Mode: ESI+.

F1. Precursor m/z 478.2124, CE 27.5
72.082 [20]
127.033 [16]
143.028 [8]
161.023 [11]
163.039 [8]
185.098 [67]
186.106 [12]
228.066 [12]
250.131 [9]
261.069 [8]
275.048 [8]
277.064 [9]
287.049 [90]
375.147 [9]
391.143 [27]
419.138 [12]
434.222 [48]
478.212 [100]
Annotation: Losses from the precursor: CO2 to 434.222, C3H9N to 419.138.

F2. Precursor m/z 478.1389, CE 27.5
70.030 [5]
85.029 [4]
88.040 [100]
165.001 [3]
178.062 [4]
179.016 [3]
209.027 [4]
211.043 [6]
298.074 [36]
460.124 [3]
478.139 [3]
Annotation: Fragments with one fitting formula: 88.040 C3H6NO2+. Tentative formulas, best first: C19H28NO11S+ (score 0.09, explains 79%).

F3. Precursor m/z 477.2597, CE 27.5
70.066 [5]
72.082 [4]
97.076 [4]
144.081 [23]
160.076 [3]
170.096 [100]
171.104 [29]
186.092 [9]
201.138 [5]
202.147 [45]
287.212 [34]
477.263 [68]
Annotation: Fragments with one fitting formula: 170.096 C12H12N+, 144.081 C10H10N+. Tentative formulas, best first: C25H37N2O7+ (score 0.49, explains 80%).

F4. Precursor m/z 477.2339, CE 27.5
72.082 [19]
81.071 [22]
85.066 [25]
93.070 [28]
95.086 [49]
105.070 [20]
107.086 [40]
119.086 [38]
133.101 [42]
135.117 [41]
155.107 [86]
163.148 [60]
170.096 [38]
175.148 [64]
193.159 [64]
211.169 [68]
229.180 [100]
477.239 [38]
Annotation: Fragments with one fitting formula: 170.096 C12H12N+, 163.148 C12H19+, 155.107 C9H15O2+, 135.117 C10H15+, 133.101 C10H13+, 119.086 C9H11+, 107.086 C8H11+, 105.070 C8H9+, 95.086 C7H11+, 93.070 C7H9+, 85.066 C5H9O+.

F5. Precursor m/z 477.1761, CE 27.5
55.019 [8] = C3H3O+
91.055 [7] = C7H7+
103.055 [5] = C8H7+
112.874 [6]
121.065 [34] = C8H9O+
133.065 [6] = C9H9O+
134.037 [7]
148.051 [5]
149.060 [66] = C9H9O2+
167.071 [29] = C9H11O3+
177.055 [35] = C10H9O3+
181.050 [30] = C9H9O4+
181.086 [54] = C10H13O3+
191.071 [35] = C11H11O3+
209.081 [100] = C11H13O4+
223.094 [7]
245.081 [7] = C14H13O4+
251.091 [86] = C13H15O5+
Annotation: Best ion formula, uncertain: C24H29O10+.

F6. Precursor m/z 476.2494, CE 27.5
69.034 [8] = C4H5O+
81.071 [9] = C6H9+
85.029 [13] = C4H5O2+
86.061 [16] = C4H8NO+
93.070 [8] = C7H9+
105.070 [13] = C8H9+
116.107 [7] = C6H14NO+
119.086 [13] = C9H11+
133.101 [15] = C10H13+
147.117 [22] = C11H15+
175.112 [11] = C12H15O+
193.122 [16] = C12H17O2+
198.113 [100] = C10H16NO3+
216.123 [51] = C10H18NO4+
314.197 [9] = C16H28NO5+
360.166 [19] = C16H26NO8+
378.177 [8] = C16H28NO9+
476.248 [17] = C22H38NO10+ (precursor)
Annotation: C22H38NO10+; most likely C22H37NO10 as [M+H]+. No structure assigned.

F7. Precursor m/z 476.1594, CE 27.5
105.070 [18] = C8H9+
115.055 [3]
133.065 [37] = C9H9O+
143.061 [2]
161.060 [100] = C10H9O2+
193.086 [61] = C11H13O3+
247.054 [7]
259.054 [5]
432.207 [2]
Annotation: Best ion formula, uncertain: C20H30NO10S+.

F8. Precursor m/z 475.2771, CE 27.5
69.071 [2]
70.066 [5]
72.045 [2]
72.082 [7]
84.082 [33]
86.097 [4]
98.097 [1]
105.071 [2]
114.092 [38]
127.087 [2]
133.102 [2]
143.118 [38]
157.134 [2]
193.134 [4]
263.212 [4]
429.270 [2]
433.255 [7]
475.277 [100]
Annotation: Fragments with one fitting formula: 157.134 C8H17N2O+, 143.118 C7H15N2O+, 133.102 C10H13+, 127.087 C6H11N2O+, 114.092 C6H12NO+.

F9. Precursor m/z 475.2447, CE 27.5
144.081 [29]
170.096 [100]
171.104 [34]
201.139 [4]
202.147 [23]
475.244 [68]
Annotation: Fragments with one fitting formula: 170.096 C12H12N+, 144.081 C10H10N+. Tentative formulas, best first: C25H35N2O7+ (score 0.29, explains 100%).

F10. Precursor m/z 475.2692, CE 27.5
67.055 [2]
81.071 [4]
95.086 [4] = C7H11+
117.034 [4] = C8H5O+
145.028 [47] = C9H5O2+
177.055 [100] = C10H9O3+
475.269 [38] = C27H39O7+ (precursor)
Annotation: Best ion formula, uncertain: C27H39O7+. Likely class: Cinnamic acids and derivatives.

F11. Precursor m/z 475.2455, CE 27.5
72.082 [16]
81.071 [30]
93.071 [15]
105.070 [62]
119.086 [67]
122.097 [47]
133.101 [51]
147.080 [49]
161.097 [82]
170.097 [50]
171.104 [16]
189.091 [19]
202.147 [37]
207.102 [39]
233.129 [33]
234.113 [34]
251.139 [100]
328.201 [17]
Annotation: Fragments with one fitting formula: 170.097 C12H12N+, 133.101 C10H13+, 122.097 C8H12N+, 119.086 C9H11+, 105.070 C8H9+.

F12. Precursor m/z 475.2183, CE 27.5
70.066 [7]
71.050 [12] = C4H7O+
85.029 [18] = C4H5O2+
95.050 [62] = C6H7O+
97.029 [7] = C5H5O2+
99.045 [59] = C5H7O2+
105.019 [7] = C3H5O4+
109.102 [7] = C8H13+
121.101 [8] = C9H13+
127.039 [10] = C6H7O3+
133.101 [24] = C10H13+
153.091 [56] = C9H13O2+
163.039 [8] = C9H7O3+
170.097 [8]
173.133 [13] = C13H17+
191.143 [12] = C13H19O+
209.154 [100] = C13H21O2+
227.164 [60] = C13H23O3+
Annotation: C22H35O11+; most likely C22H34O11 as [M+H]+. No structure assigned.

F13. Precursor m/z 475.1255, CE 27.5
267.065 [57] = C16H11O4+
295.060 [100] = C17H11O5+
313.071 [37] = C17H13O6+
475.124 [11] = C23H23O11+ (precursor)
Annotation: Best ion formula, uncertain: C23H23O11+.

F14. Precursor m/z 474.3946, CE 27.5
69.071 [28] = C5H9+
79.055 [19] = C6H7+
81.071 [37] = C6H9+
93.070 [41] = C7H9+
95.086 [44] = C7H11+
107.086 [25] = C8H11+
109.102 [33] = C8H13+
119.085 [24] = C9H11+
121.101 [42] = C9H13+
123.117 [25] = C9H15+
133.101 [19] = C10H13+
135.117 [72] = C10H15+
141.137 [20]
147.118 [19] = C11H15+
149.132 [29] = C11H17+
209.972 [20]
236.150 [100]
356.050 [19]
Annotation: Ion formula C30H52NO3+; adduct and structure open.

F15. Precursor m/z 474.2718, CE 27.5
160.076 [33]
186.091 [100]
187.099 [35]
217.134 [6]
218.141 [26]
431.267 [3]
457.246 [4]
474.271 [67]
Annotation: Unassigned.

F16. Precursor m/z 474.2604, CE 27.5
72.082 [5] = C4H10N+
100.076 [4] = C5H10NO+
112.112 [2]
123.044 [19] = C7H7O2+ from *Cc1ccc(O)c(O)c1
165.055 [24] = C9H9O3+ from *C(=O)CCc1ccc(O)c(O)c1
222.112 [100] = C12H16NO3+ from *CCCNC(=O)CCc1ccc(O)c(O)c1
236.128 [8] = C13H18NO3+ from *CCCCNC(=O)CCc1ccc(O)c(O)c1
293.186 [3]
474.260 [83] = C25H36N3O6+ (precursor)
Annotation: Likely Di-dihydrocaffeoyl spermidine, O=C(CCc1ccc(O)c(O)c1)NCCCCNCCCNC(=O)CCc1ccc(O)c(O)c1 (C25H35N3O6, [M+H]+). Likely class: Phenols.
Ranked candidates for C25H35N3O6 [M+H]+: Di-dihydrocaffeoyl spermidine, O=C(CCc1ccc(O)c(O)c1)NCCCCNCCCNC(=O)CCc1ccc(O)c(O)c1: 82%; NCCCCN(CCCNC(=O)CCc1ccc(O)c(O)c1)C(=O)CCc1ccc(O)c(O)c1: 6%; NCCCNCCCCN(C(=O)CCc1ccc(O)c(O)c1)C(=O)CCc1ccc(O)c(O)c1: 3%; NCCCN(CCCCNC(=O)CCc1ccc(O)c(O)c1)C(=O)CCc1ccc(O)c(O)c1: 3%; none of these: 6%

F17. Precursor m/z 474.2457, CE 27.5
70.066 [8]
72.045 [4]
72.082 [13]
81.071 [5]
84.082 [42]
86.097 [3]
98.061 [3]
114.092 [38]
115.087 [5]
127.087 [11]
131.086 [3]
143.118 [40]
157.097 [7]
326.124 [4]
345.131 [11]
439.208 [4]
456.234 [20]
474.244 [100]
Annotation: Fragments with one fitting formula: 157.097 C7H13N2O2+, 143.118 C7H15N2O+, 131.086 C10H11+, 127.087 C6H11N2O+, 115.087 C5H11N2O+, 114.092 C6H12NO+, 98.061 C5H8NO+, 86.097 C5H12N+.

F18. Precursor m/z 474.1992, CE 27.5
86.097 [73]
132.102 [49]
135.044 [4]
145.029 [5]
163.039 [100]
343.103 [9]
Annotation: Fragments with one fitting formula: 132.102 C6H14NO2+, 86.097 C5H12N+. Often a marker: 86.097 (leucine or isoleucine immonium); isomers are possible.

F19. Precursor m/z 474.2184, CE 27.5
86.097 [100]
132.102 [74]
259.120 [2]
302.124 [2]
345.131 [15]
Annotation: Fragments with one fitting formula: 132.102 C6H14NO2+, 86.097 C5H12N+. Often a marker: 86.097 (leucine or isoleucine immonium); isomers are possible.

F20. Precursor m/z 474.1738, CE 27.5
132.045 [14] = C8H6NO+
134.060 [2]
194.067 [2]
242.092 [2]
259.119 [15]
284.114 [11]
302.125 [16]
327.119 [9]
345.131 [100] = C15H17N6O4+
474.174 [40] = C20H24N7O7+ (precursor)
Annotation: [M+H]+ of C20H23N7O7; best candidate, uncertain: Folinic acid, Nc1nc(=O)c2c([nH]1)NCC(CNc1ccc(C(=O)NC(CCC(=O)O)C(=O)O)cc1)N2C=O. Likely class: Carboxylic acids and derivatives.
Ranked candidates for C20H23N7O7 [M+H]+: Folinic acid, Nc1nc(=O)c2c([nH]1)NCC(CNc1ccc(C(=O)NC(CCC(=O)O)C(=O)O)cc1)N2C=O: 58%; CN1C(=O)c2nc(N)nc(=O)n2CC1CNc1ccc(C(=O)NC(CCC(=O)O)C(=O)O)cc1: 15%; 10-Formyltetrahydrofolate, Nc1nc2c(c(=O)[nH]1)NC(CN(C=O)c1ccc(C(=O)NC(CCC(=O)O)C(=O)O)cc1)CN2: 5%; Nc1nc(O)c2c(n1)NC(CNc1ccc(C(=O)NC(CCC(=O)O)C(=O)O)cc1)CN2C=O: 5%; none of these: 17%

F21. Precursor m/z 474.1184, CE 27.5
84.045 [9] = C4H6NO+
129.066 [6] = C5H9N2O2+
153.066 [7] = C7H9N2O2+
182.027 [8] = C8H8NO2S+
196.061 [10] = C9H10NO4+
199.006 [10] = C8H7O4S+
210.022 [100] = C9H8NO3S+
211.030 [12]
212.038 [15] = C9H10NO3S+
213.022 [7] = C9H9O4S+
224.038 [21] = C10H10NO3S+
225.022 [4] = C10H9O4S+
242.048 [13] = C10H12NO4S+
313.049 [48] = C12H13N2O6S+
327.065 [36] = C13H15N2O6S+
345.075 [13] = C13H17N2O7S+
399.086 [9] = C16H19N2O8S+
474.117 [14] = C18H24N3O10S+ (precursor)
Annotation: C18H24N3O10S+; most likely C18H23N3O10S as [M+H]+. No structure assigned.

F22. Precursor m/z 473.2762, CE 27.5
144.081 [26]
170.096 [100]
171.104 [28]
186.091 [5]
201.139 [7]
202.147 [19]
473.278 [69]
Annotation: Fragments with one fitting formula: 170.096 C12H12N+, 144.081 C10H10N+. Tentative formulas, best first: C25H37N4O5+ (score 0.16, explains 94%).

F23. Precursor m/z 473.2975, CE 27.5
69.034 [5] = C4H5O+
72.082 [73] = C4H10N+
81.034 [6] = C5H5O+
85.029 [13] = C4H5O2+
86.097 [100] = C5H12N+
102.056 [13] = C4H8NO2+
109.029 [9] = C6H5O2+
123.081 [12] = C8H11O+
127.039 [12] = C6H7O3+
151.076 [34] = C9H11O2+
163.112 [6] = C11H15O+
201.123 [34] = C9H17N2O3+
207.138 [22] = C13H19O2+
215.139 [9] = C10H19N2O3+
229.118 [39] = C10H17N2O4+
245.186 [40] = C12H25N2O3+
342.202 [23] = C16H28N3O5+
473.299 [11] = C22H41N4O7+ (precursor)
Annotation: C22H41N4O7+; most likely C22H40N4O7 as [M+H]+. No structure assigned.

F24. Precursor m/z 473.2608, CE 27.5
70.066 [2] = C4H8N+
72.082 [5] = C4H10N+
84.081 [33] = C5H10N+
95.086 [2]
114.092 [36] = C6H12NO+
115.087 [2]
127.087 [2]
143.118 [60] = C7H15N2O+
148.113 [1]
149.096 [2]
157.097 [3] = C7H13N2O2+
173.128 [2]
186.092 [2] = C12H12NO+
207.137 [2]
239.151 [3] = C11H19N4O2+
373.172 [3] = C15H25N4O7+
456.234 [1]
473.261 [100] = C21H37N4O8+ (precursor)
Annotation: Best ion formula, uncertain: C21H37N4O8+.

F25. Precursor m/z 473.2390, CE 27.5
55.019 [17] = C3H3O+
69.034 [15] = C4H5O+
71.050 [100] = C4H7O+
81.034 [15] = C5H5O+
81.071 [17] = C6H9+
85.029 [42] = C4H5O2+
87.045 [40] = C4H7O2+
95.050 [14] = C6H7O+
95.086 [16] = C7H11+
97.029 [15] = C5H5O2+
97.065 [75] = C6H9O+
109.029 [19] = C6H5O2+
109.102 [30] = C8H13+
123.117 [23] = C9H15+
127.039 [24] = C6H7O3+
159.029 [14] = C6H7O5+
207.174 [48] = C14H23O+
225.185 [21] = C14H25O2+
Annotation: Best ion formula, uncertain: C23H37O10+.

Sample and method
Species named by the depositors: Selaginella moellendorffii
Instrument: Q Exactive
Study: Reference metabolome of Selaginella moellendorffii, several tissues, redundant spectra removed
